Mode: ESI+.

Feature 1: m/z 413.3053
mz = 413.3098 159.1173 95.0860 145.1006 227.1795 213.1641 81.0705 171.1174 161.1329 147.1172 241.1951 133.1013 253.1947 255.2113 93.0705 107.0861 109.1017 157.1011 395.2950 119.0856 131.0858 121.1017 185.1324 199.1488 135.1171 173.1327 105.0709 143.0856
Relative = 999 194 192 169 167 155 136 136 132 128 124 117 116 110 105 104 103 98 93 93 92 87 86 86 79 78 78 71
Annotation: Precursor loses H2O to 395.2950. Low-mass fragments fit 173.1327 C13H17+, 171.1174 C13H15+, 161.1329 C12H17+, 159.1173 C12H15+, 157.1011 C12H13+, 147.1172 C11H15+, 143.0856 C11H11+, 135.1171 C10H15+, 133.1013 C10H13+, 131.0858 C10H11+, 121.1017 C9H13+, 119.0856 C9H11+, 109.1017 C8H13+, 107.0861 C8H11+, 95.0860 C7H11+, 93.0705 C7H9+, 81.0705 C6H9+. No confident formula. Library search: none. Retention time: 257 s.

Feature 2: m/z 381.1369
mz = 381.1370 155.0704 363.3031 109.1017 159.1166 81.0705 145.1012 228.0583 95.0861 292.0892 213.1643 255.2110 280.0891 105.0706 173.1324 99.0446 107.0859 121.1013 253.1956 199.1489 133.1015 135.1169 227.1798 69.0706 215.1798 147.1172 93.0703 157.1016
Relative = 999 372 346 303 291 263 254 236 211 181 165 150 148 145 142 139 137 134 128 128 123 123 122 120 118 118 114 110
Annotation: Low-mass fragments fit 173.1324 C13H17+, 157.1016 C12H13+, 155.0704 C8H11O3+, 147.1172 C11H15+, 145.1012 C11H13+, 135.1169 C10H15+, 133.1015 C10H13+, 121.1013 C9H13+, 109.1017 C8H13+, 107.0859 C8H11+, 105.0706 C8H9+, 99.0446 C5H7O2+, 95.0861 C7H11+, 93.0703 C7H9+, 81.0705 C6H9+, 69.0706 C5H9+. No confident formula. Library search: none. Retention time: 258 s.

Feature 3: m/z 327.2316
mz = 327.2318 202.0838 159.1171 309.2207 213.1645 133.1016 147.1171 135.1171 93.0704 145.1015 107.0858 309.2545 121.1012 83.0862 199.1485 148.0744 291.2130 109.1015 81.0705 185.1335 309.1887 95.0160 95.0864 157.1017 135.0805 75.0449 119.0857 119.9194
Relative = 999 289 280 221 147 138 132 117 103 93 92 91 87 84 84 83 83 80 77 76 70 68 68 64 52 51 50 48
annotation = [precursor] - [C12H15+] - [C16H21+] [C10H13+] [C11H15+] [C10H15+] [C7H9+] [C11H13+] [C8H11+] - [C9H13+] [C6H11+] [C15H19+] - - [C8H13+] [C6H9+] [C14H17+] - - [C7H11+] [C12H13+] [C9H11O+] [C3H7O2+] [C9H11+] -
Annotation: Best ion formula, uncertain: C22H31O2+. Retention time: 261 s.
Candidates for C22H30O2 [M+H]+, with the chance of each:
3b-Hydroxydesogestrel, C#CC1(O)CCC2C3CCC4=CC(O)CCC4C3C(=C)CC21CC 0.16
none of these 0.84

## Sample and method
Organism or sample type: Homo sapiens
MS platform: Q Exactive
Extract: methanol-water (1:1)
Time: visit T1
Method: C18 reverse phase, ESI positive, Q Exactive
Material: feces
Clinical group: rheumatoid arthritis
Treatment: anti-inflammatory diet
Dataset: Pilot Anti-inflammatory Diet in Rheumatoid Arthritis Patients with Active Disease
